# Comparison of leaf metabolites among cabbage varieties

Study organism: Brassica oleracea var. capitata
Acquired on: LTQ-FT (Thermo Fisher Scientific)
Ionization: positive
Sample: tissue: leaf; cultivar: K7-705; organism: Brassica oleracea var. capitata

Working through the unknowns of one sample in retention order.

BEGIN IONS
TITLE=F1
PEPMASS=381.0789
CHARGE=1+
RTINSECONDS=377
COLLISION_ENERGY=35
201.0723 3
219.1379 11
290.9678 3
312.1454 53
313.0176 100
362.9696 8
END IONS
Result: Likely inorganic or metal-containing ion. A better scan would help confirm this.

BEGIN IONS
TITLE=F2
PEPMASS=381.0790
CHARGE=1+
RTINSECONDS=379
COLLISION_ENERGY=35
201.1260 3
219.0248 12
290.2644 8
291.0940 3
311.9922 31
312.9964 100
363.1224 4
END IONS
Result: Likely inorganic or metal-containing ion. A better scan would help confirm this.

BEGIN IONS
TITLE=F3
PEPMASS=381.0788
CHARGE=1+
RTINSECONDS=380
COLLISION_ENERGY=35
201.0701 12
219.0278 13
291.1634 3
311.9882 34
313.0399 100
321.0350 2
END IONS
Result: Likely inorganic or metal-containing ion. A better scan would help confirm this.

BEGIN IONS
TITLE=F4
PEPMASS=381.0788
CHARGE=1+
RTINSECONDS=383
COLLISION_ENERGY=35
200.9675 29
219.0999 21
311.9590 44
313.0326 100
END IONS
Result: Likely inorganic or metal-containing ion. A better scan would help confirm this.

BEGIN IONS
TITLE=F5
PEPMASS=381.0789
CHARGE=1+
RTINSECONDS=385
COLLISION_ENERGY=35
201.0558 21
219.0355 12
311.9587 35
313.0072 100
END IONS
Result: Likely inorganic or metal-containing ion. A better scan would help confirm this.

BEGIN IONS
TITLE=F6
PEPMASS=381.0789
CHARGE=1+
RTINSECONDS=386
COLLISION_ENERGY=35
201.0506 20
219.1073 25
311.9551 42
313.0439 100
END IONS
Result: Likely inorganic or metal-containing ion. A better scan would help confirm this.

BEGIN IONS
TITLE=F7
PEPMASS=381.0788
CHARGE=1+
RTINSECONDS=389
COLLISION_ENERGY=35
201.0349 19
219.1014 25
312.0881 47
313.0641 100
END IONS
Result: Likely inorganic or metal-containing ion. A better scan would help confirm this.

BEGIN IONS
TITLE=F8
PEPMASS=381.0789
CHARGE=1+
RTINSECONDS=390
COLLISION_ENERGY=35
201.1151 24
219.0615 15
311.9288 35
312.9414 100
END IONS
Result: Likely inorganic or metal-containing ion. A better scan would help confirm this.

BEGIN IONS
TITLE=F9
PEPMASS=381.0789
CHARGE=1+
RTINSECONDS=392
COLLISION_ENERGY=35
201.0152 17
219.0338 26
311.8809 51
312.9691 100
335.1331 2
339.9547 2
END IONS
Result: Likely inorganic or metal-containing ion.

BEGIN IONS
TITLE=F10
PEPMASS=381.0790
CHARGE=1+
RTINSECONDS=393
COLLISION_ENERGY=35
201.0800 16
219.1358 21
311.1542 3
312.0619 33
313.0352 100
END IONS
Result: Likely inorganic or metal-containing ion. A better scan would help confirm this.

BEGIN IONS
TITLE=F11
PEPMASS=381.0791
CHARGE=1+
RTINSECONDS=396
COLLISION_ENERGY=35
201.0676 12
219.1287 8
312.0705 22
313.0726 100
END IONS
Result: Likely inorganic or metal-containing ion. A better scan would help confirm this.

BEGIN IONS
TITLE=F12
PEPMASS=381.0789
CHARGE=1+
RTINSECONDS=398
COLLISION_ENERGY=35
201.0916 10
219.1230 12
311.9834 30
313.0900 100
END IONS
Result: Likely inorganic or metal-containing ion. A better scan would help confirm this.

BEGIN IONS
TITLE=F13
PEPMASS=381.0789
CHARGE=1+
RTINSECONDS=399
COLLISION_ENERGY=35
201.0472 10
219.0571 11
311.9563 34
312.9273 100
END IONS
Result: Likely inorganic or metal-containing ion. A better scan would help confirm this.

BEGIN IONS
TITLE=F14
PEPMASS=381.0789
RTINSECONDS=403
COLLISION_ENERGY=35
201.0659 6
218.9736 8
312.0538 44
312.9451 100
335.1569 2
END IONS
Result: Likely inorganic or metal-containing ion. A better scan would help confirm this.

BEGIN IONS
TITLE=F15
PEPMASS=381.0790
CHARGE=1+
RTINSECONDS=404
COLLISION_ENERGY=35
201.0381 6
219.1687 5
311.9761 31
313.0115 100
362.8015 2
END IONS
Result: Likely inorganic or metal-containing ion. A better scan would help confirm this.

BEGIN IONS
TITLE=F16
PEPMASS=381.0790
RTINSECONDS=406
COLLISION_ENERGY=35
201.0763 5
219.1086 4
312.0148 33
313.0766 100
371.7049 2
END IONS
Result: Likely inorganic or metal-containing ion. A better scan would help confirm this.

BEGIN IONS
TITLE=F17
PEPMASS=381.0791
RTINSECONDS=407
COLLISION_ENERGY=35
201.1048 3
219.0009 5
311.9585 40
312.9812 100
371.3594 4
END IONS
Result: Likely inorganic or metal-containing ion.

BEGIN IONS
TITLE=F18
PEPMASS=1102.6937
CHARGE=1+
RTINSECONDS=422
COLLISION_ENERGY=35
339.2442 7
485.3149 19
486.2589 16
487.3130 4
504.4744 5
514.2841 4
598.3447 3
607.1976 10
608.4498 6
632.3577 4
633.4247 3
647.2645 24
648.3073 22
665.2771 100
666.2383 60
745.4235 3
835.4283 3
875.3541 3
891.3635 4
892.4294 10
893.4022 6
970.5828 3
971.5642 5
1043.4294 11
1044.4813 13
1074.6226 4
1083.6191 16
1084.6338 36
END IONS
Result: Tentatively Aureobasidin A, CCC(C)C1NC(=O)C2CCCN2C(=O)C(Cc2ccccc2)N(C)C(=O)C(Cc2ccccc2)NC(=O)C(C(C)C)N(C)C(=O)C(C(C)CC)OC(=O)C(C(C)(C)O)N(C)C(=O)C(CC(C)C)NC(=O)C(C(C)C)N(C)C1=O or a related isomer (C60H92N8O11, [M+H]+). What was isolated is the M+1 isotope of that ion.

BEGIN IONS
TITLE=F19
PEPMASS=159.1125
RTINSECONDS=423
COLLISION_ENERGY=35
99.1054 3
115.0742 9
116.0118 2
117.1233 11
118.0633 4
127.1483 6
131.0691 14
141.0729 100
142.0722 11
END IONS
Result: Composition C7H15N2O2+; not identified further. A better scan would help confirm this. Much of the strong signal is not assigned to this ion.
